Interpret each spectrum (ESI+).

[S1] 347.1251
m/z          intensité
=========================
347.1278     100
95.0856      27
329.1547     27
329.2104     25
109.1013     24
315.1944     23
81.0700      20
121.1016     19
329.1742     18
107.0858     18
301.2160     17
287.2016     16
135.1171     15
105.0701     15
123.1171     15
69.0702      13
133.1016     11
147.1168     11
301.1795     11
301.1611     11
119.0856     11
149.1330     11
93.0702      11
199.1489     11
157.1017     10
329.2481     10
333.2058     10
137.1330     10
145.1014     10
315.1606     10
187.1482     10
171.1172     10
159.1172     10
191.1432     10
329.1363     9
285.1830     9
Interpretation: The ion is C20H20NaO4+. This ion alone may not settle the call. Retention 1098 s.

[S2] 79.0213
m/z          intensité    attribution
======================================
79.0212      100          C2H7OS+ precursor
63.9979      63
61.0108      21           C2H5S+ (H2O lost)
62.0187      5
Interpretation: [M+H]+ of C2H6OS: Dimethyl sulfoxide, C[S+](C)[O-]. Retention 1093 s.
Ranked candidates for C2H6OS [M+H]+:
- 0.90 Dimethyl sulfoxide, C[S+](C)[O-]
- 0.10 not listed

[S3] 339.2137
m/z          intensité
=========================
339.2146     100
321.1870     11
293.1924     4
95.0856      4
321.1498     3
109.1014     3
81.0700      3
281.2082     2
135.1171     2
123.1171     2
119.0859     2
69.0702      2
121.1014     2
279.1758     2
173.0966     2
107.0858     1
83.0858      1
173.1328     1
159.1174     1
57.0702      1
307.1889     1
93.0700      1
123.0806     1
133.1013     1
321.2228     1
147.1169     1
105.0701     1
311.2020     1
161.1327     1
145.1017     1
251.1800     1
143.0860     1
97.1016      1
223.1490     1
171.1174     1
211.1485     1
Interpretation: Neutral losses: CH4O to 307.1889. Small ions: 173.1328 C13H17+, 171.1174 C13H15+, 161.1327 C12H17+, 159.1174 C12H15+, 147.1169 C11H15+, 145.1017 C11H13+, 143.0860 C11H11+, 135.1171 C10H15+, 133.1013 C10H13+, 123.1171 C9H15+, 123.0806 C8H11O+, 121.1014 C9H13+, 119.0859 C9H11+, 109.1014 C8H13+, 107.0858 C8H11+, 105.0701 C8H9+, 97.1016 C7H13+, 95.0856 C7H11+, 93.0700 C7H9+, 83.0858 C6H11+, 81.0700 C6H9+, 69.0702 C5H9+, 57.0702 C4H9+. Retention 1092 s.

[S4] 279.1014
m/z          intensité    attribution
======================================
223.0757     100          C15H11O2+ (C3H4O lost)
195.0808     35           C14H11O+ (C4H4O2 lost)
167.0858     23           C13H11+ (C5H4O3 lost)
95.0857      22
251.0705     19           C16H11O3+ (C2H4 lost)
81.0700      19           C6H9+ (C12H6O3 lost)
109.1014     17
233.0600     16           C16H9O2+ (C2H6O lost)
57.0702      16
121.1013     12
67.0545      11           C5H7+
279.1015     11           C18H15O3+ precursor
123.1170     11
135.1171     10
179.0857     9            C14H11+ (C4H4O3 lost)
107.0856     9
233.1324     8
127.1121     8
261.2215     7
261.1857     7
93.0702      7            C7H9+ (C11H6O3 lost)
251.1435     7
261.1480     7
251.1072     6            C17H15O2+ (CO lost)
133.1013     6
147.1169     6
205.0650     6            C15H9O+ (C3H6O2 lost)
69.0699      5
261.1279     5
201.1637     5
223.1120     5            C16H15O+ (C2O2 lost)
119.0857     5
151.1118     5
187.1485     5
149.1328     4
149.0963     4
Interpretation: Best ion formula, uncertain: C18H15O3+. A better scan would help confirm this. Retention 1096 s.

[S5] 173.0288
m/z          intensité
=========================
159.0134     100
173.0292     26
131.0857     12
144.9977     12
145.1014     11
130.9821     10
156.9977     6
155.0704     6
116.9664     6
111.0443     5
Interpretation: Neutral losses: C2H4 to 144.9977, C3H6 to 130.9821. Small ions: 111.0443 C6H7O2+. Retention 1098 s.

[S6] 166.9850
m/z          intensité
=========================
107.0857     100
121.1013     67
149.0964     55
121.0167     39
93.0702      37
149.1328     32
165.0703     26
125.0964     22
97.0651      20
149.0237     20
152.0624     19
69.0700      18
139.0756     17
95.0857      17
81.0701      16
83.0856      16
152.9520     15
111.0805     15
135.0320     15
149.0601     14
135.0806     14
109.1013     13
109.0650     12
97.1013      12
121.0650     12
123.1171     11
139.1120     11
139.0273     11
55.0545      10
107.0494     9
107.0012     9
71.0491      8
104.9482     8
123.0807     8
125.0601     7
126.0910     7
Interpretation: Likely inorganic or metal-containing ion. A better scan would help confirm this. Retention 1100 s.

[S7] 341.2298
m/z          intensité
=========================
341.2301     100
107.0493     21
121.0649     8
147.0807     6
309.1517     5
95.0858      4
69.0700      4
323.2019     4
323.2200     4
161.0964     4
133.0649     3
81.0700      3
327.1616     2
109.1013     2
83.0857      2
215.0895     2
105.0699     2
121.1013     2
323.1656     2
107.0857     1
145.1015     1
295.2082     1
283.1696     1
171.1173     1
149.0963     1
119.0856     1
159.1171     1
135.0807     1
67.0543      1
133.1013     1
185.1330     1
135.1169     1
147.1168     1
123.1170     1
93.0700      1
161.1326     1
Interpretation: Neutral losses: H2O to 323.2200. Small ions: 171.1173 C13H15+, 159.1171 C12H15+, 147.1168 C11H15+, 145.1015 C11H13+, 135.1169 C10H15+, 135.0807 C9H11O+, 133.1013 C10H13+, 121.1013 C9H13+, 121.0649 C8H9O+, 119.0856 C9H11+, 109.1013 C8H13+, 107.0857 C8H11+, 107.0493 C7H7O+, 105.0699 C8H9+, 95.0858 C7H11+, 83.0857 C6H11+, 81.0700 C6H9+, 69.0700 C5H9+, 67.0543 C5H7+. Candidate ion formulas, none certain: C17H34NaO5+, score 0.28. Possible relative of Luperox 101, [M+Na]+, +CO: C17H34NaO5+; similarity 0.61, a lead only. Retention 1103 s.

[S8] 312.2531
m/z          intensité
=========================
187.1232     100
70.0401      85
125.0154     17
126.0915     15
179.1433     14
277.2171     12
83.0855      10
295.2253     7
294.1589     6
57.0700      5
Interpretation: Best ion formula, uncertain: C18H34NO3+. Retention 1092 s.

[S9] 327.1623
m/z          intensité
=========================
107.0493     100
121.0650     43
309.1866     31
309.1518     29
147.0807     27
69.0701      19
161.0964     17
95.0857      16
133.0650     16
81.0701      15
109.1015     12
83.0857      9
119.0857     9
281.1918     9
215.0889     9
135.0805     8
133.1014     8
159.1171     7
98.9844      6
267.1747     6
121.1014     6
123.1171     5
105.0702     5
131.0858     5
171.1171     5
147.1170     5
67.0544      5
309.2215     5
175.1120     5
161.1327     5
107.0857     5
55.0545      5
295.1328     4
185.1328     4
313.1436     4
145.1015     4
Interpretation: Neutral losses: H2O to 309.1518. Small ions: 171.1171 C13H15+, 159.1171 C12H15+, 147.1170 C11H15+, 135.0805 C9H11O+, 133.1014 C10H13+, 131.0858 C10H11+, 123.1171 C9H15+, 121.1014 C9H13+, 121.0650 C8H9O+, 119.0857 C9H11+, 109.1015 C8H13+, 107.0493 C7H7O+, 105.0702 C8H9+, 95.0857 C7H11+, 83.0857 C6H11+, 81.0701 C6H9+, 69.0701 C5H9+, 67.0544 C5H7+. Retention 1098 s.

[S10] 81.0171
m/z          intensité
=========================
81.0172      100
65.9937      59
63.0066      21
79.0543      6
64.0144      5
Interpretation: Neutral losses: H2O to 63.0066. Retention 1098 s.

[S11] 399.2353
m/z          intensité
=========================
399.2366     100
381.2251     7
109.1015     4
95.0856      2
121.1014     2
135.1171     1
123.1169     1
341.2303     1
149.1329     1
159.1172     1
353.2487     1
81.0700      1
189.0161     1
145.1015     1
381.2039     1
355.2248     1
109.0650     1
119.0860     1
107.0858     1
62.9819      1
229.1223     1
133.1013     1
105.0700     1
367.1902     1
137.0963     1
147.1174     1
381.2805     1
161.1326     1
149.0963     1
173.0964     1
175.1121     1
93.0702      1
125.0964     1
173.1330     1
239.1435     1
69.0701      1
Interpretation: Neutral losses: H2O to 381.2251. Small ions: 173.1330 C13H17+, 161.1326 C12H17+, 159.1172 C12H15+, 149.1329 C11H17+, 149.0963 C10H13O+, 147.1174 C11H15+, 145.1015 C11H13+, 137.0963 C9H13O+, 135.1171 C10H15+, 133.1013 C10H13+, 125.0964 C8H13O+, 123.1169 C9H15+, 121.1014 C9H13+, 119.0860 C9H11+, 109.1015 C8H13+, 109.0650 C7H9O+, 107.0858 C8H11+, 105.0700 C8H9+, 95.0856 C7H11+, 93.0702 C7H9+, 81.0700 C6H9+, 69.0701 C5H9+. Candidate ion formulas, none certain: C25H35O2S+, score 0.48; C19H36NaO7+, score 0.41. Retention 1102 s.

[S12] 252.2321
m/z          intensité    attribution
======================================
217.1954     100          C16H25+ (H2O + NH3 lost)
95.0857      73           C7H11+ (C9H19NO lost)
235.2057     73           C16H27O+ (NH3 lost)
81.0701      68           C6H9+ (C10H21NO lost)
252.2322     64           C16H30NO+ precursor
109.1014     43           C8H13+ (C8H17NO lost)
69.0701      41           C5H9+ (C11H21NO lost)
137.1327     37           C10H17+ (C6H13NO lost)
83.0857      37           C6H11+ (C10H19NO lost)
196.0840     36
97.1015      33           C7H13+ (C9H17NO lost)
123.1169     32           C9H15+ (C7H15NO lost)
224.0791     32
135.1172     31           C10H15+ (C6H15NO lost)
67.0545      29           C5H7+ (C11H23NO lost)
147.1171     28
121.1013     28           C9H13+ (C7H17NO lost)
133.1015     27           C10H13+ (C6H17NO lost)
151.1484     27           C11H19+ (C5H11NO lost)
168.0893     27
161.1329     21
119.0858     21           C9H11+ (C7H19NO lost)
114.0915     19           C6H12NO+ (C10H18 lost)
193.1956     18           C14H25+ (C2H5NO lost)
57.0702      17           C4H9+ (C12H21NO lost)
100.0760     17           C5H10NO+ (C11H20 lost)
107.0858     16           C8H11+ (C8H19NO lost)
113.0964     15           C7H13O+ (C9H17N lost)
97.0651      15           C6H9O+ (C10H21N lost)
180.0894     14
93.0702      14           C7H9+ (C9H21NO lost)
85.1014      13           C6H13+ (C10H17NO lost)
128.1074     12           C7H14NO+ (C9H16 lost)
125.0964     11           C8H13O+ (C8H17N lost)
105.0702     11           C8H9+ (C8H21NO lost)
142.1229     11           C8H16NO+ (C8H14 lost)
Interpretation: Ion C16H30NO+, likely [M+H]+ of C16H29NO; structure open. Retention 1103 s.

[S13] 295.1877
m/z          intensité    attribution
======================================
295.1886     100          C15H28NaO4+ precursor
57.0702      9            C4H9+
277.2170     8
179.1432     8            C12H19O+ (C3H9NaO3 lost)
109.1015     6            C8H13+ (C7H15NaO4 lost)
83.0858      6            C6H11+
107.0856     6            C8H11+ (C7H17NaO4 lost)
81.0700      6            C6H9+
95.0857      6            C7H11+
277.1228     5
121.1013     5            C9H13+ (C6H15NaO4 lost)
277.1598     5
69.0701      5            C5H9+
278.2194     4
67.0545      4            C5H7+
147.1174     4            C11H15+ (C4H13NaO4 lost)
93.0702      4            C7H9+
123.1172     4            C9H15+ (C6H13NaO4 lost)
133.1016     4            C10H13+ (C5H15NaO4 lost)
165.0916     4
165.1279     4            C11H17O+ (C4H11NaO3 lost)
123.0808     4            C8H11O+ (C7H17NaO3 lost)
263.2007     4
235.1485     4
119.0859     3            C9H11+ (C6H17NaO4 lost)
135.1171     3            C10H15+ (C5H13NaO4 lost)
249.1641     3
151.1122     3            C10H15O+ (C5H13NaO3 lost)
207.1174     3
277.1966     3
235.1125     3
105.0703     3            C8H9+ (C7H19NaO4 lost)
62.9820      3
97.0651      2            C6H9O+ (C9H19NaO3 lost)
127.1121     2            C8H15O+ (C7H13NaO3 lost)
71.0858      2            C5H11+
Interpretation: Best ion formula, uncertain: C15H28NaO4+. This ion alone may not settle the call. Retention 1094 s.

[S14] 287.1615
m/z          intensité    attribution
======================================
287.1627     100          C16H24NaO3+ precursor
273.1487     11
269.1906     8
269.1541     7
255.1380     7
241.1587     6
241.1956     6
95.0857      5            C7H11+ (C9H13NaO3 lost)
227.1797     5
185.1328     4            C14H17+ (C2H7NaO3 lost)
213.1645     4            C16H21+ (H3NaO3 lost)
227.1434     4            C16H19O+ (H5NaO2 lost)
171.1171     4            C13H15+ (C3H9NaO3 lost)
145.1015     4            C11H13+ (C5H11NaO3 lost)
109.1012     3            C8H13+ (C8H11NaO3 lost)
121.1013     3            C9H13+ (C7H11NaO3 lost)
107.0858     3            C8H11+ (C8H13NaO3 lost)
157.1014     3            C12H13+ (C4H11NaO3 lost)
159.1170     3            C12H15+ (C4H9NaO3 lost)
199.1484     3            C15H19+ (CH5NaO3 lost)
173.1327     3            C13H17+ (C3H7NaO3 lost)
133.1015     3            C10H13+ (C6H11NaO3 lost)
69.0700      3            C5H9+
81.0700      2            C6H9+
119.0858     2            C9H11+ (C7H13NaO3 lost)
135.1171     2            C10H15+ (C6H9NaO3 lost)
187.1486     2            C14H19+ (C2H5NaO3 lost)
187.1119     2            C13H15O+ (C3H9NaO2 lost)
147.1170     2            C11H15+ (C5H9NaO3 lost)
213.1279     2            C15H17O+ (CH7NaO2 lost)
161.1326     2            C12H17+ (C4H7NaO3 lost)
231.1382     2            C15H19O2+ (CH5NaO lost)
251.1794     2
225.1641     2
135.0805     2            C9H11O+ (C7H13NaO2 lost)
223.1486     2
Interpretation: The ion is C16H24NaO3+. This ion alone may not settle the call. Retention 1101 s.

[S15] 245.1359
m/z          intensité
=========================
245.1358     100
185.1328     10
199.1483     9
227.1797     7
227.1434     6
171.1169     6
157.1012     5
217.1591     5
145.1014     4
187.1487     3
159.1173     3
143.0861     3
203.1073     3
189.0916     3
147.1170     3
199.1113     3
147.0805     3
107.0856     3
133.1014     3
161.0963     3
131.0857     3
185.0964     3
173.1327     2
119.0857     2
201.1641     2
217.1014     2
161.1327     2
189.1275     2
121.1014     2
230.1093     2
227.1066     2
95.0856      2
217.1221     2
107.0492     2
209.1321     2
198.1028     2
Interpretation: Small ions: 173.1327 C13H17+, 171.1169 C13H15+, 161.1327 C12H17+, 159.1173 C12H15+, 157.1012 C12H13+, 147.1170 C11H15+, 145.1014 C11H13+, 143.0861 C11H11+, 133.1014 C10H13+, 131.0857 C10H11+, 121.1014 C9H13+, 119.0857 C9H11+, 107.0856 C8H11+, 95.0856 C7H11+. Retention 1099 s.

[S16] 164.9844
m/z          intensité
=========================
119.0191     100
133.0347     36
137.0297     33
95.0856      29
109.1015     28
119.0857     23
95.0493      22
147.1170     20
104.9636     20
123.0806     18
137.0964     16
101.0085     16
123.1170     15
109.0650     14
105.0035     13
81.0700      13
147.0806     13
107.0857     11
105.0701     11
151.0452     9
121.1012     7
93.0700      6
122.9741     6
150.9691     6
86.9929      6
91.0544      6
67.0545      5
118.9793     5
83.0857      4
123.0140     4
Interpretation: Neutral losses: C2H4O2 to 104.9636. Retention 1101 s.

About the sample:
Instrument: Q Exactive HF
Extract: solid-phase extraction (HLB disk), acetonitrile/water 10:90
Setting: river, Luxembourg monitoring
Method: LC-HRMS Q Exactive HF, positive mode
Material: river surface water
Study: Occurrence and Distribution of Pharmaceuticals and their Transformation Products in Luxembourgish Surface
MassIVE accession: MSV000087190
